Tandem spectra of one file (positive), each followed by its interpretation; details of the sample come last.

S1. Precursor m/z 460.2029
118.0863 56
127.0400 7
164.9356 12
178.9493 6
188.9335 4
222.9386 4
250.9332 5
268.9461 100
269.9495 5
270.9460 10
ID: Best ion formula, uncertain: C17H34NO13+. A better scan would help confirm this. Much of the strong signal is not assigned to this ion. Eluted at 0.4 min.

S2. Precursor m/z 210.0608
84.0791 7
87.0089 10
110.0199 5
111.0077 100 C5H3O3+
111.0328 6
112.0117 9
115.0024 20 C4H3O4+
116.0548 5
129.0179 44 C5H5O4+
129.0481 8
130.0224 7
137.0399 4
139.0021 97
140.0064 18
147.0265 4
147.0482 6
157.0116 13
157.0452 6
ID: Likely formula C6H8O7 ([M+NH4]+, ion C6H12NO7+). A better scan would help confirm this. Eluted at 0.4 min.
Chance of each structure for C6H8O7 [M+NH4]+: Citric acid, O=C(O)CC(O)(CC(=O)O)C(=O)O, p=0.39; not listed, p=0.61

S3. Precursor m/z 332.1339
106.0647 5 C7H8N+
108.0811 57 C7H10N+
123.0666 8
124.0747 22 C7H10NO+
134.0596 14 C8H8NO+
136.0744 16 C8H10NO+
152.0706 100 C8H10NO2+
153.0734 6
154.0830 4
170.0801 5 C8H12NO3+
314.1233 26 C14H20NO7+
315.1243 5
332.1327 12 C14H22NO8+ (precursor)
ID: Tentatively Pyridoxine + O-Hex, Cc1ncc(COC2OC(CO)C(O)C(O)C2O)c(CO)c1O or a related isomer (C14H21NO8, [M+H]+). Class: Pyridines and derivatives. Eluted at 0.6 min.
Chance of each structure for C14H21NO8 [M+H]+: Pyridoxine + O-Hex, Cc1ncc(COC2OC(CO)C(O)C(O)C2O)c(CO)c1O, p=0.24; Cc1ncc(COCC2OC(O)C(O)C(O)C2O)c(CO)c1O, p=0.06; Cc1ncc(COC2(CO)OC(CO)C(O)C2O)c(CO)c1O, p=0.04; not listed, p=0.66

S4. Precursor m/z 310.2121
100.0770 6
112.1109 4 C7H14N+
119.0488 6 C8H7O+
121.0650 9 C8H9O+
123.0434 61 C7H7O2+
124.0471 4
136.0749 46 C8H10NO+
137.0777 5
147.0428 7
164.0696 6 C9H10NO2+
165.0540 44 C9H9O3+
166.0564 6
182.0814 24 C9H12NO3+
222.1116 100 C12H16NO3+
223.1150 12
224.1185 4
293.1853 10 C16H25N2O3+
ID: Best ion formula, uncertain: C16H28N3O3+. Eluted at 0.7 min.
Chance of each structure for C16H27N3O3 [M+H]+: NCCCNCCCCNC(=O)CCc1ccc(O)c(O)c1, p=0.38; NCCCCNCCCNC(=O)CCc1ccc(O)c(O)c1, p=0.13; not listed, p=0.49

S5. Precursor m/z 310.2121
84.0467 20
86.0965 8 C5H12N+
88.0223 8
91.0583 11
93.0717 10
100.0736 9
110.0554 8
111.0065 9
112.0249 20
116.0184 15
120.0732 11
121.0654 13 C8H9O+
123.0429 76
124.0482 10
130.0099 10
130.0496 10 C5H8NO3+
131.0461 12 C4H7N2O3+
132.1022 14 C6H14NO2+
136.0762 24 C8H10NO+
142.0338 12
143.0344 10
147.0440 10 C9H7O2+
152.0617 13 C12H8+•
162.0226 24
165.0521 43 C7H7N3O2+•
179.0497 13
181.0491 15
182.0823 14 C9H12NO3+
185.0329 8
211.0875 8
212.0651 13
222.1118 100 C12H16NO3+
223.1186 15 C12H17NO3+•
231.0395 9
235.0318 11
239.1357 11
ID: Tentatively NCCCCNCCCNC(=O)CCc1ccc(O)c(O)c1 (C16H27N3O3, [M+H]+). Eluted at 0.7 min.
Chance of each structure for C16H27N3O3 [M+H]+: NCCCCNCCCNC(=O)CCc1ccc(O)c(O)c1, p=0.68; not listed, p=0.32

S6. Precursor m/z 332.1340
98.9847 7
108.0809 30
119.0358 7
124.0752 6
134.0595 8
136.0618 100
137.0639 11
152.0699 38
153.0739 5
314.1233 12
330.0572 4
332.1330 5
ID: Composition C14H22NO8+; not identified further. A better scan would help confirm this. Eluted at 0.7 min.

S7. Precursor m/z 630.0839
95.0262 11
95.0424 12
97.0284 22 C5H5O2+
99.0558 7 C4H7N2O+
112.0508 100 C4H6N3O+
130.0484 16
133.0564 8
142.0852 8
152.0612 9
161.1001 8
163.0543 7
176.9920 7
188.0146 8
193.0480 10
199.9939 7
208.0622 8
209.0558 14
226.0750 8
229.0048 7
231.0391 9
246.0618 9
299.0695 9
306.0459 15
320.1419 7
326.1215 7
344.0204 19
355.9334 8
356.0834 8
395.8806 12
409.0818 8
435.1062 7
448.8248 8
475.9372 8 C9H8N3O16P2+
484.1314 9
501.0146 9
538.1265 10
ID: Likely formula C18H25N5O16P2 ([M+H]+, ion C18H26N5O16P2+). Class: Pyrimidine nucleotides. Eluted at 0.8 min.
Chance of each structure for C18H25N5O16P2 [M+H]+: Nc1ccn(C2OC(COP(=O)(O)OP(=O)(O)OCC3OC(n4ccc(=O)[nH]c4=O)C(O)C3O)C(O)C2O)c(=O)n1, p=0.32; Nc1ccn(C2OC(COP(=O)(O)O)C(OP(=O)(O)OCC3OC(n4ccc(=O)[nH]c4=O)C(O)C3O)C2O)c(=O)n1, p=0.13; Nc1ccn(C2OC(COP(=O)(O)O)C(O)C2OP(=O)(O)OCC2OC(n3ccc(=O)[nH]c3=O)C(O)C2O)c(=O)n1, p=0.09; Nc1ccn(C2OC(COP(=O)(O)OC3C(COP(=O)(O)O)OC(n4ccc(=O)[nH]c4=O)C3O)C(O)C2O)c(=O)n1, p=0.05; Nc1ccn(C2OC(COP(=O)(O)OC3C(O)C(COP(=O)(O)O)OC3n3ccc(=O)[nH]c3=O)C(O)C2O)c(=O)n1, p=0.05; not listed, p=0.36

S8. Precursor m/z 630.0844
81.0295 7
84.0434 11 C4H6NO+
95.0200 8
95.0482 10
97.0280 12 C5H5O2+
97.0534 12
112.0511 100
147.1132 6 C6H15N2O2+
167.0853 7
177.0331 7
214.0414 7
226.1014 7 C6H16N3O6+
231.0101 7
231.0436 10
261.0613 7
288.0559 7
289.0320 8
302.0546 7
306.0440 15
307.0478 7
314.9441 8
320.0619 6
334.0434 6
341.1673 7
344.0416 7
373.0293 6
382.0269 6
386.9823 6
409.1318 7
428.0099 6
433.0307 7
437.0410 6
439.0676 6
447.0362 8
532.0978 9
550.1306 8
ID: Likely formula C18H25N5O16P2 ([M+H]+, ion C18H26N5O16P2+). Eluted at 0.9 min.
Chance of each structure for C18H25N5O16P2 [M+H]+: Nc1ccn(C2OC(COP(=O)(O)OP(=O)(O)OCC3OC(n4ccc(=O)[nH]c4=O)C(O)C3O)C(O)C2O)c(=O)n1, p=0.39; Nc1ccn(C2OC(COP(=O)(O)OC3C(COP(=O)(O)O)OC(n4ccc(=O)[nH]c4=O)C3O)C(O)C2O)c(=O)n1, p=0.06; Nc1ccn(C2OC(COP(=O)(O)O)C(OP(=O)(O)OCC3OC(n4ccc(=O)[nH]c4=O)C(O)C3O)C2O)c(=O)n1, p=0.06; Nc1ccn(C2OC(COP(=O)(O)O)C(O)C2OP(=O)(O)OCC2OC(n3ccc(=O)[nH]c3=O)C(O)C2O)c(=O)n1, p=0.05; Nc1ccn(C2OC(COP(=O)(O)OC3C(O)C(COP(=O)(O)O)OC3n3ccc(=O)[nH]c3=O)C(O)C2O)c(=O)n1, p=0.05; not listed, p=0.39

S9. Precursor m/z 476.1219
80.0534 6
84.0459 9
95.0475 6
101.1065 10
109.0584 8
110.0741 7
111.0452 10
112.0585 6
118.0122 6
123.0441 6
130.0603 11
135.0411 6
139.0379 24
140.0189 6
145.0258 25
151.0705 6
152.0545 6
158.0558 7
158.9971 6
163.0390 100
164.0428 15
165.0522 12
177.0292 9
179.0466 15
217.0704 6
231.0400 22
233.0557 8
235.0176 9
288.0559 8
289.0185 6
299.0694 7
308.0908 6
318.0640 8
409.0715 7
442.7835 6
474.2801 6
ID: Small ions: 111.0452 C6H7O2+, 101.1065 C5H13N2+. No confident formula. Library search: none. Eluted at 0.9 min.

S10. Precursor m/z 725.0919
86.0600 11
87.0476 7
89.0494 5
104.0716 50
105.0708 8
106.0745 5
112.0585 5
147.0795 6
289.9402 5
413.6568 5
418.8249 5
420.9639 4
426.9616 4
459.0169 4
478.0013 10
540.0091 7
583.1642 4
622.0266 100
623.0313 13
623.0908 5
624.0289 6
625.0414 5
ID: Small ions: 105.0708 C8H9+, 104.0716 C4H10NO2+, 86.0600 C4H8NO+. No confident formula. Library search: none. Eluted at 0.9 min.

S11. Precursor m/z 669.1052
97.0275 17 C5H5O2+
112.0500 100 C4H6N3O+
113.0637 14
136.0648 11
152.0550 91 C4H10NO5+
153.0555 18
158.1109 9
177.0328 11
190.0650 9
191.0613 9
193.0464 12
207.9246 10
208.0719 21
226.0722 15
234.9830 9
248.0714 10
274.0273 9
306.0501 24
307.0493 11
308.1080 13
314.0169 13
321.0035 10
346.0498 10
348.0862 9
358.0711 10
366.9675 9
368.0334 9
375.0907 10
380.0980 11
391.9659 9
449.1282 9
500.0403 10
518.0533 12
558.0718 10
622.0282 12
623.0244 11
ID: Likely formula C19H26N8O15P2 ([M+H]+, ion C19H27N8O15P2+). Eluted at 1.0 min.
Chance of each structure for C19H26N8O15P2 [M+H]+: Nc1ccn(C2OC(CO)C(O)C2OP(=O)(O)OCC2OC(n3cnc4c(=O)[nH]c(N)nc43)C(O)C2OP(=O)(O)O)c(=O)n1, p=0.14; Nc1ccn(C2OC(COP(=O)(O)OC3C(COP(=O)(O)O)OC(n4cnc5c(O)nc(N)nc54)C3O)C(O)C2O)c(=O)n1, p=0.14; Nc1ccn(C2OC(COP(=O)(O)OC3C(O)C(COP(=O)(O)O)OC3n3cnc4c(=O)[nH]c(N)nc43)C(O)C2O)c(=O)n1, p=0.13; Nc1ccn(C2OC(COP(=O)(O)O)C(OP(=O)(O)OCC3OC(n4cnc5c(=O)[nH]c(N)nc54)C(O)C3O)C2O)c(=O)n1, p=0.08; Nc1ccn(C2OC(COP(=O)(O)OP(=O)(O)OCC3OC(n4cnc5c(=O)[nH]c(N)nc54)C(O)C3O)C(O)C2O)c(=O)n1, p=0.08; not listed, p=0.43

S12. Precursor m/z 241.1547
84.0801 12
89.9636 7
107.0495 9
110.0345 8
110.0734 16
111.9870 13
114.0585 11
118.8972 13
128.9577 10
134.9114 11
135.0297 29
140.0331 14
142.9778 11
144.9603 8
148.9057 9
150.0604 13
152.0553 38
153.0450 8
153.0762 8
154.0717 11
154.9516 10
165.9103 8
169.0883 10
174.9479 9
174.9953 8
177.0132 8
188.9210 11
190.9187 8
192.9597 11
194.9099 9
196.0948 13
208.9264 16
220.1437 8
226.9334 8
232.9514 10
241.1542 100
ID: Best ion formula, uncertain: C12H21N2O3+. A better scan would help confirm this. Much of the strong signal is not assigned to this ion. Eluted at 1.0 min.

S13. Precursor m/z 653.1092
97.0301 21
112.0515 33
119.0296 6
136.0619 100 C5H6N5+
137.0630 23
139.0372 7
146.9614 6
158.0209 5
195.0340 8 C6H13O3P2+
201.0526 6
208.0722 15
212.9665 6
250.0882 14
268.1006 29
290.0851 9
291.0368 12
306.0504 39
307.0479 9
308.0522 10
308.0766 5
317.0756 5
348.0744 34
361.0760 7
379.0327 6
421.0946 6
428.0350 9
444.0942 5
518.0559 5
524.0333 5
542.0654 35
543.1252 6
544.0648 7 C18H20N5O11P2+
557.1626 6
622.0256 23
633.1788 5
653.1035 6 C19H27N8O14P2+ (precursor)
ID: Tentatively Nc1ccn(C2OC(COP(=O)(O)OC3C(COP(=O)(O)O)OC(n4cnc5c(N)ncnc54)C3O)C(O)C2O)c(=O)n1 or a related isomer (C19H26N8O14P2, [M+H]+). Eluted at 1.3 min.
Chance of each structure for C19H26N8O14P2 [M+H]+: Nc1ccn(C2OC(COP(=O)(O)OC3C(CO)OC(n4cnc5c(N)ncnc54)C3O)C(OP(=O)(O)O)C2O)c(=O)n1, p=0.30; Nc1ccn(C2OC(COP(=O)(O)OC3C(COP(=O)(O)O)OC(n4cnc5c(N)ncnc54)C3O)C(O)C2O)c(=O)n1, p=0.05; Nc1ccn(C2OC(COP(=O)(O)O)C(OP(=O)(O)OCC3OC(n4cnc5c(N)ncnc54)C(O)C3O)C2O)c(=O)n1 (in silico), p=0.04; not listed, p=0.61

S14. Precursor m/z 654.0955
97.0253 11
115.0353 7
136.0610 100
137.0653 12
152.0572 13
156.0749 5
156.1022 5 C8H14NO2+
189.0412 9
191.0449 7
208.0136 6
223.9763 6
236.0077 5
241.9435 6
247.9901 8
250.0989 15
251.0965 7
253.8419 6
254.0244 12
263.0829 5
268.0985 5
283.1000 5
291.0199 6
307.0277 16
308.0348 6
329.9606 6
348.0664 9
355.0638 7
359.0609 14
369.0540 6
403.0439 8
473.1393 7
491.0927 12
519.0748 7
540.0021 6
622.0297 28
623.0345 14
ID: Likely formula C19H25N7O15P2 ([M+H]+, ion C19H26N7O15P2+). Eluted at 1.5 min.
Chance of each structure for C19H25N7O15P2 [M+H]+: Nc1ncnc2c1ncn2C1OC(CO)C(OP(=O)(O)OCC2OC(n3ccc(=O)[nH]c3=O)C(O)C2OP(=O)(O)O)C1O, p=0.30; Nc1ncnc2c1ncn2C1OC(COP(=O)(O)C2(O)C(CO)OC(n3ccc(=O)[nH]c3=O)C2OP(=O)(O)O)C(O)C1O, p=0.06; Nc1ncnc2c1ncn2C1OC(COP(=O)(OCC2OC(n3ccc(=O)[nH]c3=O)C(O)C2O)OP(=O)(O)O)C(O)C1O, p=0.05; Nc1ncnc2c1ncn2C1OC(CO)C(O)C1OP(=O)(OCC1OC(n2ccc(=O)[nH]c2=O)C(O)C1O)OP(=O)(O)O, p=0.03; Nc1ncnc2c1ncn2C1OC(CO)C(C(OP(=O)(O)O)C2OC(n3ccc(=O)[nH]c3=O)C(O)C2OP(=O)(O)O)C1O, p=0.03; not listed, p=0.53

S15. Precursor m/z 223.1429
81.0367 6
83.9532 7
94.0293 8 C5H4NO+
95.0540 9
96.9339 4
97.9644 5
101.0238 9
102.0263 9
107.0206 8
107.0493 100 C7H7O+
107.0719 9
108.0557 8
109.0584 11
110.0824 5
111.0076 9
111.0546 6 C5H7N2O+
114.9627 7
116.9755 9
119.0324 5
121.0293 7 C7H5O2+
125.0258 5
129.0217 6
129.1000 5
133.0838 4
136.0752 12 C8H10NO+
137.9677 5
139.0020 7
139.9718 4
140.0001 6
143.0331 17
154.0889 6
182.9965 9
186.9990 5
195.0977 5
205.1157 4
206.1163 15 C12H16NO2+
ID: Best ion formula, uncertain: C12H19N2O2+. A better scan would help confirm this. Eluted at 1.6 min.

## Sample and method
Source: Solanum tuberosum
Mass spectrometer: maXis Impact
This injection: method: C18 reversed-phase, positive polarity, maXis Impact; flesh color: Purple; material: potato tuber; treatment: Microwaved; strain: All Blue
Dataset: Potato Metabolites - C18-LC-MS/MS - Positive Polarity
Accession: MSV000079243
